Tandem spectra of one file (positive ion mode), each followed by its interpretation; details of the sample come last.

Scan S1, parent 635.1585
635.1572 (100, C27H32NaO16+ precursor), 617.1470 (51, C27H30NaO15+ (H2O lost)), 309.0379 (37, C15H10NaO6+), 618.1539 (22, C27H31NaO15+•), 331.0962 (22, C21H15O4+), 327.0451 (16), 287.0526 (15, C13H12NaO6+), 310.0374 (8), 619.1548 (5), 303.0490 (4, C15H11O7+), 489.1087 (3)
Assignment: Likely formula C27H32O16 ([M+Na]+, ion C27H32NaO16+). Retention time: 3.2 min.

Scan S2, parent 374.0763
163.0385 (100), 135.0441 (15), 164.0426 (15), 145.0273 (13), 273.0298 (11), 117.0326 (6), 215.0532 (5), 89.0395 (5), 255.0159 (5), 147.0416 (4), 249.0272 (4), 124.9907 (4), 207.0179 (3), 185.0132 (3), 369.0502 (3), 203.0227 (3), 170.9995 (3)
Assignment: No formula scored well. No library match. Retention time: 2.2 min.

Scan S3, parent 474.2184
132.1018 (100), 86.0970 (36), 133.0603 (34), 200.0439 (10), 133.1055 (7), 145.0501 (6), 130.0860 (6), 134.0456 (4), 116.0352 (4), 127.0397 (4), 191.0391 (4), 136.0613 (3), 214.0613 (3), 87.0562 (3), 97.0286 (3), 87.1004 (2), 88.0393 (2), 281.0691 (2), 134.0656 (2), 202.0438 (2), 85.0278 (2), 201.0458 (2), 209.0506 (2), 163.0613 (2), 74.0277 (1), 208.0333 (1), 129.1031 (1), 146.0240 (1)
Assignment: Low-mass fragments fit 132.1018 C6H14NO2+, 130.0860 C6H12NO2+, 86.0970 C5H12N+. Possible markers: 86.0970 (leucine or isoleucine immonium). No formula scored well. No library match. Retention time: 0.4 min.

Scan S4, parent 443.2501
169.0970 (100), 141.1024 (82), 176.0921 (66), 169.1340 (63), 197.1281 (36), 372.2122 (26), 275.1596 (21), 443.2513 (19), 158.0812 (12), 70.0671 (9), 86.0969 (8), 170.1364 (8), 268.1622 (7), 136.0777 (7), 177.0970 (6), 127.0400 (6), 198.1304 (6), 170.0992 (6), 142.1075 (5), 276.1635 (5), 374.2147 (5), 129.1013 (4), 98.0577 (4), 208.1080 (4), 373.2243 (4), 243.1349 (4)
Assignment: Low-mass fragments fit 169.1340 C9H17N2O+, 169.0970 C8H13N2O2+, 158.0812 C7H12NO3+, 141.1024 C7H13N2O+, 86.0969 C5H12N+. Candidate ion formulas, none certain: C20H35N4O7+, score 0.13. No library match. Retention time: 3.2 min.

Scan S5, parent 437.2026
153.1280 (100, C10H17O+), 135.1169 (31, C10H15+), 154.1314 (10), 107.0855 (6, C8H11+), 127.0384 (5, C6H7O3+), 136.1201 (4), 109.1007 (4), 81.0715 (4), 93.0703 (3), 159.0298 (3), 105.0709 (2), 129.1027 (2), 230.1372 (2), 85.0283 (2), 136.0762 (2), 145.0480 (2), 97.0638 (2), 109.0281 (2), 120.0805 (2), 405.1989 (1), 155.1368 (1)
Assignment: Likely formula C19H32O11 ([M+H]+, ion C19H33O11+). This ion alone may not settle the call. Retention time: 3.5 min.

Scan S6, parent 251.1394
163.0394 (100, C9H7O3+ (C4H12N2 lost)), 119.0475 (25), 107.0498 (19, C7H7O+), 147.0457 (12), 164.0383 (9), 135.0482 (4)
Assignment: [M+H]+ of C13H18N2O3; a weak lead is Caffeoyl putrescin, NCCCCNC(=O)C=Cc1ccc(O)c(O)c1 or something close to it. Retention time: 0.9 min.
Candidates for C13H18N2O3 [M+H]+, with the chance of each: Caffeoyl putrescin, NCCCCNC(=O)C=Cc1ccc(O)c(O)c1 (0.20) | not listed (0.80)

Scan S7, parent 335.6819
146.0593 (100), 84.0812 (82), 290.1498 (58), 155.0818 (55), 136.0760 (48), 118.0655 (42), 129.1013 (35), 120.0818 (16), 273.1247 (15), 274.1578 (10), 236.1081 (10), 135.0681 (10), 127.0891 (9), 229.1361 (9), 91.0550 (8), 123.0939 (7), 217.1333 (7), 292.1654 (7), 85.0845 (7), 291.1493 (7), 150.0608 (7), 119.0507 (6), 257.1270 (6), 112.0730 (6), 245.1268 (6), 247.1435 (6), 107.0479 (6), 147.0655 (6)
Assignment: Low-mass fragments fit 118.0655 C8H8N+, 84.0812 C5H10N+. Possible markers: 84.0812 (lysine or pipecolate immonium). No formula scored well. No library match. Retention time: 1.4 min.

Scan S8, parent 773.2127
303.0498 (100, C15H11O7+), 465.1028 (38, C21H21O12+), 304.0522 (19), 466.1068 (10), 467.1002 (6), 129.0512 (4), 287.0567 (4), 85.0280 (3), 331.0841 (3), 305.0520 (3), 627.1537 (2)
Assignment: Likely formula C33H40O21 ([M+H]+, ion C33H41O21+). Retention time: 3.2 min.
Candidates for C33H40O21 [M+H]+, with the chance of each: CC1OC(OC2C(Oc3c(-c4ccc(O)c(O)c4)oc4cc(OC5OC(CO)C(O)C(O)C5O)cc(O)c4c3=O)OC(CO)C(O)C2O)C(O)C(O)C1O (0.08) | CC1OC(OCC2OC(Oc3c(-c4ccc(O)cc4)oc4cc(O)c(OC5OC(CO)C(O)C(O)C5O)c(O)c4c3=O)C(O)C(O)C2O)C(O)C(O)C1O (0.04) | CC1OC(OCC2OC(Oc3cc(O)c4c(=O)c(OC5OC(CO)C(O)C(O)C5O)c(-c5ccc(O)c(O)c5)oc4c3)C(O)C(O)C2O)C(O)C(O)C1O (0.03) | not listed (0.85)

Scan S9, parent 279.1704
120.0812 (100, C8H10N+), 86.0976 (33), 146.0610 (14, C9H8NO+), 84.0825 (13), 103.0543 (10, C8H7+), 118.0678 (7), 125.1517 (6), 273.1221 (5), 127.0862 (5, C6H11N2O+), 131.0514 (4), 121.0823 (4)
Assignment: Ion formula probably C15H23N2O3+. The call may need more than this one scan. Retention time: 3.5 min.
Candidates for C15H22N2O3 [M+H]+, with the chance of each: H-Leu-Phe-OH, CC(C)CC(N)C(=O)NC(Cc1ccccc1)C(=O)O (0.06) | H-Ile-Phe, CCC(C)C(N)C(=O)NC(Cc1ccccc1)C(=O)O (0.04) | Phenylalanylisoleucine, CCC(C)C(NC(=O)C(N)Cc1ccccc1)C(=O)O (0.04) | H-Phe-Leu-OH, CC(C)CC(NC(=O)C(N)Cc1ccccc1)C(=O)O (0.03) | not listed (0.83)

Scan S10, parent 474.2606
222.1129 (100, C12H16NO3+), 474.2597 (47, C25H36N3O6+ precursor), 310.2116 (27, C16H28N3O3+), 112.0754 (17, C6H10NO+), 223.1157 (16), 293.1854 (14, C16H25N2O3+), 236.1300 (13, C16H16N2+•), 456.2511 (12, C25H34N3O5+ (H2O lost)), 123.0444 (12, C7H7O2+), 136.0756 (6, C8H10NO+), 311.2185 (5), 292.2018 (5, C16H26N3O2+), 457.2460 (4), 311.0554 (4), 165.0559 (4), 146.1671 (4), 112.1119 (4), 100.0766 (3), 171.1495 (3), 294.1910 (3), 147.0777 (3), 129.1389 (3), 183.1522 (3), 218.1165 (3), 72.0816 (3), 86.0949 (2), 458.2380 (2), 358.2173 (2)
Assignment: [M+H]+ of C25H35N3O6; a weak lead is NCCCN(CCCCNC(=O)CCc1ccc(O)c(O)c1)C(=O)CCc1ccc(O)c(O)c1 or something close to it. Likely class: Phenols. Retention time: 3.3 min.
Candidates for C25H35N3O6 [M+H]+, with the chance of each: NCCCN(CCCCNC(=O)CCc1ccc(O)c(O)c1)C(=O)CCc1ccc(O)c(O)c1 (0.19) | Di-dihydrocaffeoyl spermidine, O=C(CCc1ccc(O)c(O)c1)NCCCCNCCCNC(=O)CCc1ccc(O)c(O)c1 (0.17) | NCCCNCCCCN(C(=O)CCc1ccc(O)c(O)c1)C(=O)CCc1ccc(O)c(O)c1 (0.10) | NCCCCN(CCCNC(=O)CCc1ccc(O)c(O)c1)C(=O)CCc1ccc(O)c(O)c1 (0.10) | not listed (0.44)

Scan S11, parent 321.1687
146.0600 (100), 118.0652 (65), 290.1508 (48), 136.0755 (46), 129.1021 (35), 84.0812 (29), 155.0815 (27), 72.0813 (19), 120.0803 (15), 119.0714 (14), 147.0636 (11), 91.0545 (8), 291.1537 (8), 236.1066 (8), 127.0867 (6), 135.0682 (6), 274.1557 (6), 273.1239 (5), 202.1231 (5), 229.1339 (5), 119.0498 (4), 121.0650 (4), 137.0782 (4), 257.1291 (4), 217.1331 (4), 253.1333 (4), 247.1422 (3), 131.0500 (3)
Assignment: Low-mass fragments fit 155.0815 C7H11N2O2+, 136.0755 C8H10NO+, 129.1021 C6H13N2O+, 127.0867 C6H11N2O+, 120.0803 C8H10N+, 118.0652 C8H8N+, 91.0545 C7H7+, 84.0812 C5H10N+, 72.0813 C4H10N+. Possible markers: 136.0755 (tyrosine immonium), 84.0812 (lysine or pipecolate immonium). No formula scored well. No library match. Retention time: 3.3 min.

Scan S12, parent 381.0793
203.0522 (100, C6H12NaO6+), 381.0776 (16, C15H18NaO10+ precursor), 200.0441 (10, C10H9NaO3+•), 204.0564 (4), 191.0429 (3), 155.0273 (2), 182.0360 (1)
Assignment: Likely formula C15H18O10 ([M+Na]+, ion C15H18NaO10+). This scan alone may not settle the call. Retention time: 0.3 min.

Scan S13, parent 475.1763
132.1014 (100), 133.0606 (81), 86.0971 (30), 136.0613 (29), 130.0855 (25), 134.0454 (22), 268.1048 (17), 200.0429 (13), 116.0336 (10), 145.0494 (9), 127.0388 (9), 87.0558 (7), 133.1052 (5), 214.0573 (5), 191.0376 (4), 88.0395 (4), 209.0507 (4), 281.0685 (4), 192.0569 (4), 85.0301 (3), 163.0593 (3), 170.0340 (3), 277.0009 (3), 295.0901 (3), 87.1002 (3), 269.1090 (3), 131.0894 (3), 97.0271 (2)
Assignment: Low-mass fragments fit 127.0388 C6H7O3+, 87.0558 C3H7N2O+. No formula scored well. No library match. Retention time: 0.3 min.

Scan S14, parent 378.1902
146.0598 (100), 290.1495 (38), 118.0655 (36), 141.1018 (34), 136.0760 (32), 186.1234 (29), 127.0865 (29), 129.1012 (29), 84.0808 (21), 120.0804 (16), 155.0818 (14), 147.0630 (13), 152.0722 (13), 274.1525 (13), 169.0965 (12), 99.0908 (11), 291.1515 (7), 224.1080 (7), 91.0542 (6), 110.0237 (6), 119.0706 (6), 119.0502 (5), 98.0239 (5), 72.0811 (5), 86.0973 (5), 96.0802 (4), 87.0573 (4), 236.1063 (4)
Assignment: Low-mass fragments fit 155.0818 C7H11N2O2+, 136.0760 C8H10NO+, 127.0865 C6H11N2O+, 120.0804 C8H10N+, 118.0655 C8H8N+, 110.0237 C5H4NO2+, 91.0542 C7H7+, 84.0808 C5H10N+. Possible markers: 136.0760 (tyrosine immonium), 120.0804 (phenylalanine immonium), 84.0808 (lysine or pipecolate immonium). No formula scored well. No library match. Retention time: 3.5 min.

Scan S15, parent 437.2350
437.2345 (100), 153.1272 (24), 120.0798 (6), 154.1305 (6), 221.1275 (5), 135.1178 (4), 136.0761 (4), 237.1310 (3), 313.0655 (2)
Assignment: Low-mass fragments fit 153.1272 C10H17O+, 136.0761 C8H10NO+. No formula scored well. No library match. Retention time: 3.5 min.

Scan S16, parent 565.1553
379.0810 (100), 409.0920 (82), 427.1021 (58, C22H19O9+), 325.0718 (56, C18H13O6+), 391.0817 (54), 337.0710 (46, C19H13O6+), 511.1240 (38, C26H23O11+ (3 H2O lost)), 529.1351 (35, C26H25O12+ (2 H2O lost)), 349.0703 (33), 397.0925 (33, C21H17O8+), 355.0815 (30, C19H15O7+), 493.1125 (26, C26H21O10+ (H8O4 lost)), 380.0853 (26), 433.0922 (25, C24H17O8+), 421.0906 (23, C23H17O8+), 295.0598 (23, C17H11O5+), 307.0614 (23, C18H11O5+), 481.1133 (23, C25H21O10+ (CH8O4 lost)), 469.1130 (22, C24H21O10+ (C2H8O4 lost)), 451.1019 (22, C24H19O9+), 410.0967 (21), 457.1096 (21), 445.1006 (20), 439.1016 (19, C23H19O9+), 403.0808 (18, C23H15O7+), 361.0710 (17), 499.1243 (16, C25H23O11+ (CH6O3 lost)), 475.1029 (16, C26H19O9+ (H10O5 lost))
Assignment: Composition C26H29O14+; not identified further. Retention time: 3.5 min.

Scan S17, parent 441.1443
441.1443 (100, C18H25N4O7S+ precursor), 204.0435 (92), 254.1021 (56, C12H16NO5+), 124.0873 (41, C6H10N3+), 108.0447 (30, C6H6NO+), 156.0117 (26, C6H6NO2S+), 318.0632 (26), 186.0331 (24), 145.0500 (18), 169.1336 (18, C9H17N2O+), 344.1845 (16, C18H24N4O3+•), 255.1105 (11, C12H17NO5+•), 205.0481 (11), 279.0908 (10, C12H15N4O2S+), 197.1272 (9), 270.0965 (9, C12H16NO6+), 121.0528 (8), 97.0272 (7), 150.0578 (7, C5H12NO2S+), 125.0920 (6), 127.0397 (6, C6H7O3+), 151.0379 (6), 206.0387 (6, C9H8N3OS+), 321.0979 (6), 247.1284 (5, C10H19N2O5+), 122.0645 (5), 238.1083 (5, C12H16NO4+), 319.0667 (5)
Assignment: [M+H]+ of C18H24N4O7S, probably Cc1cc(C)nc(NS(=O)(=O)c2ccc(NC3OC(CO)C(O)C(O)C3O)cc2)n1. Retention time: 1.1 min.
Candidates for C18H24N4O7S [M+H]+, with the chance of each: Cc1cc(C)nc(NS(=O)(=O)c2ccc(NC3OC(CO)C(O)C(O)C3O)cc2)n1 (0.74) | not listed (0.26)

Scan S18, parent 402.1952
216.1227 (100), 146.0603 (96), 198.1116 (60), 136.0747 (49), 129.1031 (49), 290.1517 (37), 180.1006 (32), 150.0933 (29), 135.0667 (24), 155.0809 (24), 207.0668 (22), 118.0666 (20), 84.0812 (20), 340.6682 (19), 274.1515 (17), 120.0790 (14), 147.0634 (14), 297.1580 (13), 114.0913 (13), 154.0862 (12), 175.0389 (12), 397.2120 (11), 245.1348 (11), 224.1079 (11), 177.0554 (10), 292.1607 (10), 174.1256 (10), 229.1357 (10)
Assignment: Low-mass fragments fit 154.0862 C8H12NO2+, 135.0667 C6H7N4+, 114.0913 C6H12NO+, 84.0812 C5H10N+. Possible markers: 84.0812 (lysine or pipecolate immonium). No formula scored well. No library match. Retention time: 3.2 min.

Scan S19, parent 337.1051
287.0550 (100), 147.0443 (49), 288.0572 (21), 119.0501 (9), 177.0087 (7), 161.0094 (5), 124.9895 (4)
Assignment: Ion formula probably C18H18NaO5+. This scan alone may not settle the call. Much of the strong signal is not assigned to this ion. Retention time: 3.2 min.

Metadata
Source given for the study: food metagenome
MS platform: maXis
Run details: extract: ethanol; setting: food; food type: Fig_raw; method: C18 RP-UHPLC, positive mode, Bruker maXis Impact; material: fig
Title: GFOP - Food subset - Ion Identity Networking
MassIVE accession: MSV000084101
